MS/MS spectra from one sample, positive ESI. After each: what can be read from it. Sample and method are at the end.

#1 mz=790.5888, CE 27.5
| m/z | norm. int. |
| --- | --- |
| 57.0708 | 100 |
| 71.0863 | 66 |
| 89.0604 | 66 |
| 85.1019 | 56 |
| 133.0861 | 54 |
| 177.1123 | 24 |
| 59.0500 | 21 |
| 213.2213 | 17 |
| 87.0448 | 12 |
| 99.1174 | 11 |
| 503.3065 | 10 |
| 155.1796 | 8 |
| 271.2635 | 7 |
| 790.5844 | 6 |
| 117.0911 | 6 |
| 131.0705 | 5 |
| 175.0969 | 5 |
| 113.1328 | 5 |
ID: Ion C39H84NO14+, likely [M+NH4]+ of C39H80O14; structure open. Class: Organooxygen compounds. Estimated probability 0.87.
Peak formulas, by exact mass: 57.0708 = C4H9+; 59.0500 = C3H7O+; 71.0863 = C5H11+; 85.1019 = C6H13+; 87.0448 = C4H7O2+; 89.0604 = C4H9O2+; 99.1174 = C7H15+; 113.1328 = C8H17+; 117.0911 = C6H13O2+; 131.0705 = C6H11O3+; 133.0861 = C6H13O3+; 155.1796 = C11H23+; 175.0969 = C8H15O4+; 177.1123 = C8H17O4+; 213.2213 = C14H29O+; 271.2635 = C17H35O2+; 503.3065 = C22H47O12+; 790.5844 = C39H84NO14+ (precursor)
Possible structures for C39H80O14 [M+NH4]+ (probability): CCCCCCCCCCCCCOCCOCCOCCOCCOCCOCCOCCOCCOCCOCCOCCOCCOCCO 0.26; CC(C)CCCCCCCCCCOCCOCCOCCOCCOCCOCCOCCOCCOCCOCCOCCOCCOCCO 0.05; other 0.69

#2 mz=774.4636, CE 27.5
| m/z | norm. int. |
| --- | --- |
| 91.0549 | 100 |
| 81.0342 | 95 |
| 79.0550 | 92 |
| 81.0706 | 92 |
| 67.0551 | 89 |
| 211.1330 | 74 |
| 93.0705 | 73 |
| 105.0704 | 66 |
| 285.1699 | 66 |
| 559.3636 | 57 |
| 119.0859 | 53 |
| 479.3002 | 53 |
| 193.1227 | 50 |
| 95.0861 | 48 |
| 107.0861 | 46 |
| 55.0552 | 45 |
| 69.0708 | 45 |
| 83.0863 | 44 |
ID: Ion C39H68NO14+, likely [M+NH4]+ of C39H64O14; structure open. Estimated probability 0.81.
Peak formulas, by exact mass: 55.0552 = C4H7+; 67.0551 = C5H7+; 69.0708 = C5H9+; 79.0550 = C6H7+; 81.0342 = C5H5O+; 81.0706 = C6H9+; 83.0863 = C6H11+; 91.0549 = C7H7+; 93.0705 = C7H9+; 95.0861 = C7H11+; 105.0704 = C8H9+; 107.0861 = C8H11+; 119.0859 = C9H11+; 193.1227 = C12H17O2+; 211.1330 = C12H19O3+; 285.1699 = C15H25O5+; 479.3002 = C27H43O7+

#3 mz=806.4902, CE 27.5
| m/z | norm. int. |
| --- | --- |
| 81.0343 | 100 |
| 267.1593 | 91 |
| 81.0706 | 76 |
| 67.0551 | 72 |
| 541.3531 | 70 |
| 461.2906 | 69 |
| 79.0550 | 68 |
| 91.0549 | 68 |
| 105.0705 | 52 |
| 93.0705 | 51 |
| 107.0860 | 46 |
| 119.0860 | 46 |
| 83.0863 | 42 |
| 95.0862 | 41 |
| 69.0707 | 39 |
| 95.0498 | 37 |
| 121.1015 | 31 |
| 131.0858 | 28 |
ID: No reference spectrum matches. No confident formula. Low-mass fragments fit 131.0858 C10H11+, 121.1015 C9H13+, 119.0860 C9H11+, 107.0860 C8H11+, 105.0705 C8H9+, 95.0862 C7H11+, 95.0498 C6H7O+, 93.0705 C7H9+, 91.0549 C7H7+, 83.0863 C6H11+, 81.0706 C6H9+, 81.0343 C5H5O+. Commonly read as 91.0549 (benzyl or tropylium), though other structures fit.

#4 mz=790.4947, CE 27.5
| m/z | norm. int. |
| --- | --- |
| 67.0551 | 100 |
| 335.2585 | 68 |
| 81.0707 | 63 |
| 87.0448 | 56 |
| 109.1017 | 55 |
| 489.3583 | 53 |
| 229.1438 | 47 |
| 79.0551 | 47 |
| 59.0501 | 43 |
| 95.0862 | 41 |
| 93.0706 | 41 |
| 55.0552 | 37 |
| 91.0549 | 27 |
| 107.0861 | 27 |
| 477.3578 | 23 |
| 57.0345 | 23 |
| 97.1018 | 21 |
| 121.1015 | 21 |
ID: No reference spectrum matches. No confident formula. Low-mass fragments fit 121.1015 C9H13+, 109.1017 C8H13+, 107.0861 C8H11+, 97.1018 C7H13+, 95.0862 C7H11+, 93.0706 C7H9+, 91.0549 C7H7+, 87.0448 C4H7O2+, 81.0707 C6H9+. Commonly read as 91.0549 (benzyl or tropylium), though other structures fit.

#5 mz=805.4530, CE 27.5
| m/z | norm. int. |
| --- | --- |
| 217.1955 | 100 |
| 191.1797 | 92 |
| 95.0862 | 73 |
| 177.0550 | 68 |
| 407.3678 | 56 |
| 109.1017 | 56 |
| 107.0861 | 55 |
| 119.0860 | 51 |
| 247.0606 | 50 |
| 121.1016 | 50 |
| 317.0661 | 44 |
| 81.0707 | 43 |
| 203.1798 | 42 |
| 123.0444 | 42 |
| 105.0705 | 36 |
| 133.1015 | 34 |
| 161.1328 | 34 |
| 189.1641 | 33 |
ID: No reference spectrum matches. No confident formula. Low-mass fragments fit 161.1328 C12H17+, 133.1015 C10H13+, 123.0444 C7H7O2+, 121.1016 C9H13+, 119.0860 C9H11+, 109.1017 C8H13+, 107.0861 C8H11+, 105.0705 C8H9+, 95.0862 C7H11+.

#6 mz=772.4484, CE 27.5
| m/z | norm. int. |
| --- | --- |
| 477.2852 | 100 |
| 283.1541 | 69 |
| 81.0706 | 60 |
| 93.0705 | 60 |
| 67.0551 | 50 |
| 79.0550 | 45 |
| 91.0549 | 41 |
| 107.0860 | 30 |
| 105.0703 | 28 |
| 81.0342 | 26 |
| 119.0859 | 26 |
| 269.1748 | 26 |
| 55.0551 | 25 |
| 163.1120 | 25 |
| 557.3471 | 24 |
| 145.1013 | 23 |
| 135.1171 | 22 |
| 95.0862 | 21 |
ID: Ion C39H66NO14+, likely [M+NH4]+ of C39H62O14; structure open. Estimated probability 0.82.
Peak formulas, by exact mass: 55.0551 = C4H7+; 67.0551 = C5H7+; 79.0550 = C6H7+; 81.0342 = C5H5O+; 81.0706 = C6H9+; 91.0549 = C7H7+; 93.0705 = C7H9+; 95.0862 = C7H11+; 105.0703 = C8H9+; 107.0860 = C8H11+; 119.0859 = C9H11+; 135.1171 = C10H15+; 145.1013 = C11H13+; 163.1120 = C11H15O+; 269.1748 = C15H25O4+; 283.1541 = C15H23O5+; 477.2852 = C27H41O7+

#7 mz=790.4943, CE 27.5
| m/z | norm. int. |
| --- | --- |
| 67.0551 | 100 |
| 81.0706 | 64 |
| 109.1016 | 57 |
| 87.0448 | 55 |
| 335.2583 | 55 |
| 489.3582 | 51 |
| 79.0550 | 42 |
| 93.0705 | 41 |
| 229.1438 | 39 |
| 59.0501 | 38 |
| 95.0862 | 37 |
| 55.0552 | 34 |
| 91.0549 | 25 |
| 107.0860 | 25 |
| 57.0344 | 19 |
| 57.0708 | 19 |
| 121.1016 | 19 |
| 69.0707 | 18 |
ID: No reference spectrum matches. No confident formula. Low-mass fragments fit 121.1016 C9H13+, 109.1016 C8H13+, 107.0860 C8H11+, 95.0862 C7H11+, 93.0705 C7H9+, 91.0549 C7H7+, 87.0448 C4H7O2+, 81.0706 C6H9+, 79.0550 C6H7+. Commonly read as 91.0549 (benzyl or tropylium), though other structures fit.

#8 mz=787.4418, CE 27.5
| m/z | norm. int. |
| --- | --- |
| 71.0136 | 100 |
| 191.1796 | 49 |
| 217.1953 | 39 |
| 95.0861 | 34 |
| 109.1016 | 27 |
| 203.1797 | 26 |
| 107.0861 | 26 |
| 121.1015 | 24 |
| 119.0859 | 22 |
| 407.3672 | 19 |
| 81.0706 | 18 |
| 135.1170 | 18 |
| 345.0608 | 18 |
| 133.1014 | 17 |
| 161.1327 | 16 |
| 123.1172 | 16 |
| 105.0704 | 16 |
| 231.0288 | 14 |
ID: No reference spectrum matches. No confident formula. Low-mass fragments fit 161.1327 C12H17+, 135.1170 C10H15+, 133.1014 C10H13+, 123.1172 C9H15+, 121.1015 C9H13+, 119.0859 C9H11+, 109.1016 C8H13+, 107.0861 C8H11+, 105.0704 C8H9+, 95.0861 C7H11+, 81.0706 C6H9+.

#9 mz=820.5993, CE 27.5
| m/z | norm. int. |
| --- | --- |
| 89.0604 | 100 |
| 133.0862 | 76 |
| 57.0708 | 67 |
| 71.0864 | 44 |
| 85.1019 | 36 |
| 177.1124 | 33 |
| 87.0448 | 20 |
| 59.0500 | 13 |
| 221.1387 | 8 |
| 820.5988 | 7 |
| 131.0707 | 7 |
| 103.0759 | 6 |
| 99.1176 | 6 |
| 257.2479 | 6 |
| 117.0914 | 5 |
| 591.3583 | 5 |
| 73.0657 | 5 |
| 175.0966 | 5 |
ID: Ion C40H86NO15+, likely [M+NH4]+ of C40H82O15; structure open. Estimated probability 0.86.
Peak formulas, by exact mass: 57.0708 = C4H9+; 59.0500 = C3H7O+; 71.0864 = C5H11+; 73.0657 = C4H9O+; 85.1019 = C6H13+; 87.0448 = C4H7O2+; 89.0604 = C4H9O2+; 99.1176 = C7H15+; 103.0759 = C5H11O2+; 117.0914 = C6H13O2+; 131.0707 = C6H11O3+; 133.0862 = C6H13O3+; 175.0966 = C8H15O4+; 177.1124 = C8H17O4+; 221.1387 = C10H21O5+; 257.2479 = C16H33O2+; 591.3583 = C26H55O14+; 820.5988 = C40H86NO15+ (precursor)
Possible structures for C40H82O15 [M+NH4]+ (probability): CCCCCCCCCCCCOCCOCCOCCOCCOCCOCCOCCOCCOCCOCCOCCOCCOCCOCCO 0.30; other 0.70

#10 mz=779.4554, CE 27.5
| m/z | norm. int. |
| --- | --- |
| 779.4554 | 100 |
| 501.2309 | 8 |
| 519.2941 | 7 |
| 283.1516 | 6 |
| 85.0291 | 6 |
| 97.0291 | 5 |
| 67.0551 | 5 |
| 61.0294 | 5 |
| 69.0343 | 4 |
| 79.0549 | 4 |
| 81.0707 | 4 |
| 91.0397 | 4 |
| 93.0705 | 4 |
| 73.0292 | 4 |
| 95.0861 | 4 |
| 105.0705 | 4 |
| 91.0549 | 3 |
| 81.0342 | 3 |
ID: Ion C40H68NaO13+, likely [M+Na]+ of C40H68O13; structure open. Estimated probability 0.81.
Peak formulas, by exact mass: 61.0294 = C2H5O2+; 67.0551 = C5H7+; 69.0343 = C4H5O+; 73.0292 = C3H5O2+; 79.0549 = C6H7+; 81.0342 = C5H5O+; 81.0707 = C6H9+; 85.0291 = C4H5O2+; 91.0397 = C3H7O3+; 91.0549 = C7H7+; 93.0705 = C7H9+; 95.0861 = C7H11+; 97.0291 = C5H5O2+; 105.0705 = C8H9+; 283.1516 = C13H24NaO5+; 501.2309 = C22H38NaO11+; 519.2941 = C27H44NaO8+; 779.4554 = C40H68NaO13+ (precursor)

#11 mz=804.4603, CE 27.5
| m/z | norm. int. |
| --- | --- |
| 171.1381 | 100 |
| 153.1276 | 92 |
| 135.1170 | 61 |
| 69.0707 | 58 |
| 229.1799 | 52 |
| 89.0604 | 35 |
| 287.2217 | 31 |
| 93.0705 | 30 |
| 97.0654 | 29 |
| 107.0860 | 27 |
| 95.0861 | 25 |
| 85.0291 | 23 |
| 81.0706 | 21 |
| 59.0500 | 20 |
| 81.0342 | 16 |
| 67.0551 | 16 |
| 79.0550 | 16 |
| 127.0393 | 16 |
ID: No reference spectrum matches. No confident formula. Low-mass fragments fit 171.1381 C10H19O2+, 153.1276 C10H17O+, 135.1170 C10H15+, 127.0393 C6H7O3+, 107.0860 C8H11+, 97.0654 C6H9O+, 95.0861 C7H11+, 93.0705 C7H9+, 89.0604 C4H9O2+, 85.0291 C4H5O2+, 81.0706 C6H9+, 81.0342 C5H5O+, 79.0550 C6H7+. Commonly read as 89.0604 (polyethylene glycol unit), though other structures fit.

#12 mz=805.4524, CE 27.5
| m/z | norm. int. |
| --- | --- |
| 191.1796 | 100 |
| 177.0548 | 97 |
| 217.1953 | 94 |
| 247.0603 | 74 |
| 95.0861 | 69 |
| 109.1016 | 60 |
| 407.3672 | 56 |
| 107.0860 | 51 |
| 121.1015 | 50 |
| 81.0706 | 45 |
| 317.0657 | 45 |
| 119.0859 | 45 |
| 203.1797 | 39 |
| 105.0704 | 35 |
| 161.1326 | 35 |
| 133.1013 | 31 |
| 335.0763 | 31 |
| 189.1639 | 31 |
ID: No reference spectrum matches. No confident formula. Low-mass fragments fit 161.1326 C12H17+, 133.1013 C10H13+, 121.1015 C9H13+, 119.0859 C9H11+, 109.1016 C8H13+, 107.0860 C8H11+, 105.0704 C8H9+, 95.0861 C7H11+, 81.0706 C6H9+.

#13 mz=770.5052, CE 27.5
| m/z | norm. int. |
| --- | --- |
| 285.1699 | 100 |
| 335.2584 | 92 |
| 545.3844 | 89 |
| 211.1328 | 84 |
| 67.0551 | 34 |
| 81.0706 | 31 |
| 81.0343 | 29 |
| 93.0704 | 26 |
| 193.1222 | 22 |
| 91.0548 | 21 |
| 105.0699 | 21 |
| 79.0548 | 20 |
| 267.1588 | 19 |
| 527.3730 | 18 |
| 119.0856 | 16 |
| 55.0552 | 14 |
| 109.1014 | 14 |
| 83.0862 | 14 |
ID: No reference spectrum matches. No confident formula. Low-mass fragments fit 119.0856 C9H11+, 109.1014 C8H13+, 105.0699 C8H9+, 93.0704 C7H9+, 91.0548 C7H7+, 83.0862 C6H11+, 81.0706 C6H9+, 81.0343 C5H5O+, 79.0548 C6H7+. Commonly read as 91.0548 (benzyl or tropylium), though other structures fit.

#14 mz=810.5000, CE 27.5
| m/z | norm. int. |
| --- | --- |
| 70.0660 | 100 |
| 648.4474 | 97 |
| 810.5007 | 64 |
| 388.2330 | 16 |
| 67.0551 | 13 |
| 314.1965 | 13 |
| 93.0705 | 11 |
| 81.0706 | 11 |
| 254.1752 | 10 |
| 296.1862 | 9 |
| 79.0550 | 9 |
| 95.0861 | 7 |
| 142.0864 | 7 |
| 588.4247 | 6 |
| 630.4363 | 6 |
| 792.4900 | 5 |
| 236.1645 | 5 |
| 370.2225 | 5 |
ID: Best ion formula, uncertain: C43H72NO13+. Estimated probability 0.63.
Peak formulas, by exact mass: 67.0551 = C5H7+; 70.0660 = C4H8N+; 79.0550 = C6H7+; 81.0706 = C6H9+; 93.0705 = C7H9+; 95.0861 = C7H11+; 142.0864 = C7H12NO2+; 236.1645 = C14H22NO2+; 254.1752 = C14H24NO3+; 296.1862 = C16H26NO4+; 314.1965 = C16H28NO5+; 370.2225 = C19H32NO6+; 388.2330 = C19H34NO7+; 630.4363 = C37H60NO7+; 648.4474 = C37H62NO8+; 792.4900 = C43H70NO12+ loss of H2O; 810.5007 = C43H72NO13+ (precursor)

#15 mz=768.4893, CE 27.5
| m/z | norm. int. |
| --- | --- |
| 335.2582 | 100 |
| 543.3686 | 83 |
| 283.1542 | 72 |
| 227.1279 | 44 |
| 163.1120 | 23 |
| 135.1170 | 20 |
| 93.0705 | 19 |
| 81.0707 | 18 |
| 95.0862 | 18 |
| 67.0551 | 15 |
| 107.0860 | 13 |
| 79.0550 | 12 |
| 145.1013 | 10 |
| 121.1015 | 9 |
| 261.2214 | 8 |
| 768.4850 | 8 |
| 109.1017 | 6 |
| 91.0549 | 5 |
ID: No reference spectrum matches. No confident formula. Low-mass fragments fit 163.1120 C11H15O+, 145.1013 C11H13+, 135.1170 C10H15+, 121.1015 C9H13+, 109.1017 C8H13+, 107.0860 C8H11+, 95.0862 C7H11+, 93.0705 C7H9+, 91.0549 C7H7+.

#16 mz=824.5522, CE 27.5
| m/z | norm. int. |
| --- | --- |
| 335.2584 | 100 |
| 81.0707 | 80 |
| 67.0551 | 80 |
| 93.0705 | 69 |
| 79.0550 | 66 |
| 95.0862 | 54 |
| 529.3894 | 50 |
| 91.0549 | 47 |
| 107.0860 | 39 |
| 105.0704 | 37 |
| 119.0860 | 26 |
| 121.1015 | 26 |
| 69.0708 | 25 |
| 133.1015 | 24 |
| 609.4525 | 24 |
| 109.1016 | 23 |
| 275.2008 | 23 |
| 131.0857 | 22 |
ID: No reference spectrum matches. No confident formula. Low-mass fragments fit 133.1015 C10H13+, 131.0857 C10H11+, 121.1015 C9H13+, 119.0860 C9H11+, 109.1016 C8H13+, 107.0860 C8H11+, 105.0704 C8H9+, 95.0862 C7H11+, 93.0705 C7H9+, 91.0549 C7H7+, 79.0550 C6H7+. Commonly read as 91.0549 (benzyl or tropylium), though other structures fit.

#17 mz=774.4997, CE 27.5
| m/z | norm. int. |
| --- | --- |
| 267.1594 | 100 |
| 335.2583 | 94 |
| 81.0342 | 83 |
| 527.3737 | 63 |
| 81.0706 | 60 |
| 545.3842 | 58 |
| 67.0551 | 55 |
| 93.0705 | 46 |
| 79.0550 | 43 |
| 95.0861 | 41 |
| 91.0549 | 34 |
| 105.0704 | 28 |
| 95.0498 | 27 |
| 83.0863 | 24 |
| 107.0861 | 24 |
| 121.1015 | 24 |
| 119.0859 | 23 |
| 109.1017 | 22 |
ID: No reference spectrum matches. No confident formula. Low-mass fragments fit 121.1015 C9H13+, 119.0859 C9H11+, 109.1017 C8H13+, 107.0861 C8H11+, 105.0704 C8H9+, 95.0861 C7H11+, 95.0498 C6H7O+, 93.0705 C7H9+, 91.0549 C7H7+, 83.0863 C6H11+, 81.0706 C6H9+, 81.0342 C5H5O+, 79.0550 C6H7+. Commonly read as 91.0549 (benzyl or tropylium), though other structures fit.

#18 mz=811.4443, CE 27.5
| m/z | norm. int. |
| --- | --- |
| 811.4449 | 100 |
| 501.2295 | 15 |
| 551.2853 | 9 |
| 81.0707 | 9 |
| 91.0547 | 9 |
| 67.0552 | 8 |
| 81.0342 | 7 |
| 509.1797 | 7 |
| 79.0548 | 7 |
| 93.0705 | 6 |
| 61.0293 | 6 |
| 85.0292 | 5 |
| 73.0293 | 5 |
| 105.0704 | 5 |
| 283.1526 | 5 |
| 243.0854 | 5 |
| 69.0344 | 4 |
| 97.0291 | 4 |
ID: Best ion formula, uncertain: C40H68NaO15+. Estimated probability 0.56.
Peak formulas, by exact mass: 61.0293 = C2H5O2+; 67.0552 = C5H7+; 69.0344 = C4H5O+; 73.0293 = C3H5O2+; 79.0548 = C6H7+; 81.0342 = C5H5O+; 81.0707 = C6H9+; 85.0292 = C4H5O2+; 91.0547 = C7H7+; 93.0705 = C7H9+; 97.0291 = C5H5O2+; 105.0704 = C8H9+; 283.1526 = C13H24NaO5+; 811.4449 = C40H68NaO15+ (precursor)

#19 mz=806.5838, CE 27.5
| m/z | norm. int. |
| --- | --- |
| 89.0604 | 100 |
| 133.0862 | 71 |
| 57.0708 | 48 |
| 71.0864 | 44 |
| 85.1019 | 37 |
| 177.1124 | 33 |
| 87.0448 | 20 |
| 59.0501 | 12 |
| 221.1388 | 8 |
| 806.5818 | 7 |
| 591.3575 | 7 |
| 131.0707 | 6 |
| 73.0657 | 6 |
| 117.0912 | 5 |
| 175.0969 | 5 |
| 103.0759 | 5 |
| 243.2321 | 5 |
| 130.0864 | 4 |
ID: Tentatively CCCCCCCCCCCOCCOCCOCCOCCOCCOCCOCCOCCOCCOCCOCCOCCOCCOCCO or a related isomer (C39H80O15, [M+NH4]+). Class: Organooxygen compounds. Estimated probability 0.52.
Peak formulas, by exact mass: 57.0708 = C4H9+; 59.0501 = C3H7O+; 71.0864 = C5H11+; 73.0657 = C4H9O+; 85.1019 = C6H13+; 87.0448 = C4H7O2+; 89.0604 = C4H9O2+; 103.0759 = C5H11O2+; 117.0912 = C6H13O2+; 131.0707 = C6H11O3+; 133.0862 = C6H13O3+; 175.0969 = C8H15O4+; 177.1124 = C8H17O4+; 221.1388 = C10H21O5+; 243.2321 = C15H31O2+; 591.3575 = C26H55O14+; 806.5818 = C39H84NO15+ (precursor)
Possible structures for C39H80O15 [M+NH4]+ (probability): CCCCCCCCCCCOCCOCCOCCOCCOCCOCCOCCOCCOCCOCCOCCOCCOCCOCCO 0.38; other 0.62

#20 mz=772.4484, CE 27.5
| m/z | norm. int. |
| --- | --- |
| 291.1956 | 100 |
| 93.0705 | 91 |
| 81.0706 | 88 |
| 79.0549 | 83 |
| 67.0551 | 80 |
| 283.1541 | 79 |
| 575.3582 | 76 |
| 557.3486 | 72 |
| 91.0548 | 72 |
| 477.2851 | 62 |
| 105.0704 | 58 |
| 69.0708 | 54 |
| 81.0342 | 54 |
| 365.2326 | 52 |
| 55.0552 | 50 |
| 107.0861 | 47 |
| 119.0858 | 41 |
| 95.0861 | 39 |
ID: Ion C39H66NO14+, likely [M+NH4]+ of C39H62O14; structure open. Estimated probability 0.81.
Peak formulas, by exact mass: 55.0552 = C4H7+; 67.0551 = C5H7+; 69.0708 = C5H9+; 79.0549 = C6H7+; 81.0342 = C5H5O+; 81.0706 = C6H9+; 91.0548 = C7H7+; 93.0705 = C7H9+; 95.0861 = C7H11+; 105.0704 = C8H9+; 107.0861 = C8H11+; 119.0858 = C9H11+; 283.1541 = C15H23O5+; 291.1956 = C18H27O3+; 365.2326 = C21H33O5+; 477.2851 = C27H41O7+; 575.3582 = C33H51O8+

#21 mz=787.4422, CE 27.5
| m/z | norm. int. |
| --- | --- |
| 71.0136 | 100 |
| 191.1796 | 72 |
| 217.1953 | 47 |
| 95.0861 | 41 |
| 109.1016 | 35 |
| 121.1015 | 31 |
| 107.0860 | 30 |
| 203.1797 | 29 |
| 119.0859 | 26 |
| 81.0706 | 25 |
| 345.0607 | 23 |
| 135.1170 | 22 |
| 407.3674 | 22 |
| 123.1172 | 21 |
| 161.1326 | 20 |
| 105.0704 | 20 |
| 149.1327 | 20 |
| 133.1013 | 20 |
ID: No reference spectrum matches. No confident formula. Low-mass fragments fit 161.1326 C12H17+, 149.1327 C11H17+, 135.1170 C10H15+, 133.1013 C10H13+, 123.1172 C9H15+, 121.1015 C9H13+, 119.0859 C9H11+, 109.1016 C8H13+, 107.0860 C8H11+, 105.0704 C8H9+, 95.0861 C7H11+, 81.0706 C6H9+.

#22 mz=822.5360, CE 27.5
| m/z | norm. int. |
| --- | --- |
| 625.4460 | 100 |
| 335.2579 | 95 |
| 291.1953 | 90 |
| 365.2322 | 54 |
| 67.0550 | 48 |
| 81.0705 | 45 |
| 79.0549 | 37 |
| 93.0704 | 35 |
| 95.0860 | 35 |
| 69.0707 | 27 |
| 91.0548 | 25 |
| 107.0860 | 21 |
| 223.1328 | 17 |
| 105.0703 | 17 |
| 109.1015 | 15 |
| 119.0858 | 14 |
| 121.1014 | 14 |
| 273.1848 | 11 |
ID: Ion C45H76NO12+, likely [M+NH4]+ of C45H72O12; structure open. Estimated probability 0.75.
Peak formulas, by exact mass: 67.0550 = C5H7+; 69.0707 = C5H9+; 79.0549 = C6H7+; 81.0705 = C6H9+; 91.0548 = C7H7+; 93.0704 = C7H9+; 95.0860 = C7H11+; 105.0703 = C8H9+; 107.0860 = C8H11+; 109.1015 = C8H13+; 119.0858 = C9H11+; 121.1014 = C9H13+; 223.1328 = C13H19O3+; 273.1848 = C18H25O2+; 291.1953 = C18H27O3+; 335.2579 = C21H35O3+; 365.2322 = C21H33O5+; 625.4460 = C39H61O6+

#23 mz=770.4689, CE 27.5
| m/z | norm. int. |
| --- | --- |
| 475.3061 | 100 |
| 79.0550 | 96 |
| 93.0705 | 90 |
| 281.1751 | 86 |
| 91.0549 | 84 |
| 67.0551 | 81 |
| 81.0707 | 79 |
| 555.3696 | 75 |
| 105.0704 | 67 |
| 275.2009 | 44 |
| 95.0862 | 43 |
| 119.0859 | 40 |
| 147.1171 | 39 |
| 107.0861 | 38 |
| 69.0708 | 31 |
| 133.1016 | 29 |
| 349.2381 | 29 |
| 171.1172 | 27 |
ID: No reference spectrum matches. No confident formula. Low-mass fragments fit 171.1172 C13H15+, 147.1171 C11H15+, 133.1016 C10H13+, 119.0859 C9H11+, 107.0861 C8H11+, 105.0704 C8H9+, 95.0862 C7H11+, 93.0705 C7H9+, 91.0549 C7H7+, 81.0707 C6H9+, 79.0550 C6H7+. Commonly read as 91.0549 (benzyl or tropylium), though other structures fit.

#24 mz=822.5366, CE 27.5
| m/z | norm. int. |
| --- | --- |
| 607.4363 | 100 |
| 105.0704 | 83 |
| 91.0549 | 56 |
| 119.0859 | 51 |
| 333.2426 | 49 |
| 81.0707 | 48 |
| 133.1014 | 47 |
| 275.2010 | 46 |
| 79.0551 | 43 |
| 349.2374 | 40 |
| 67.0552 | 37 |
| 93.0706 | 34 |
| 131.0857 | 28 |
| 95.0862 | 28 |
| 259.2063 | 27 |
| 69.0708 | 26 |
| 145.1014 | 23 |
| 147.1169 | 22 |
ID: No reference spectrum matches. No confident formula. Low-mass fragments fit 147.1169 C11H15+, 145.1014 C11H13+, 133.1014 C10H13+, 131.0857 C10H11+, 119.0859 C9H11+, 105.0704 C8H9+, 95.0862 C7H11+, 93.0706 C7H9+, 91.0549 C7H7+. Commonly read as 91.0549 (benzyl or tropylium), though other structures fit.

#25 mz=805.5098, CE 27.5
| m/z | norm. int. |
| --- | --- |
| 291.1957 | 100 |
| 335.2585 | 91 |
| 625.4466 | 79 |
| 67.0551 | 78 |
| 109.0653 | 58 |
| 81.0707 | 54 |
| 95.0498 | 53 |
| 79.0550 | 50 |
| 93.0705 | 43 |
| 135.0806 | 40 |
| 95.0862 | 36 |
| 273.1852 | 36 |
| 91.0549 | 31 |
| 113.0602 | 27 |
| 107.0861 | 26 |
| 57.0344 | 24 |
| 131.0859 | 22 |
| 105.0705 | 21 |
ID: Best ion formula, uncertain: C45H73O12+. Estimated probability 0.53.
Peak formulas, by exact mass: 57.0344 = C3H5O+; 67.0551 = C5H7+; 79.0550 = C6H7+; 81.0707 = C6H9+; 91.0549 = C7H7+; 93.0705 = C7H9+; 95.0498 = C6H7O+; 95.0862 = C7H11+; 105.0705 = C8H9+; 107.0861 = C8H11+; 109.0653 = C7H9O+; 113.0602 = C6H9O2+; 131.0859 = C10H11+; 135.0806 = C9H11O+; 273.1852 = C18H25O2+; 291.1957 = C18H27O3+; 335.2585 = C21H35O3+; 625.4466 = C39H61O6+
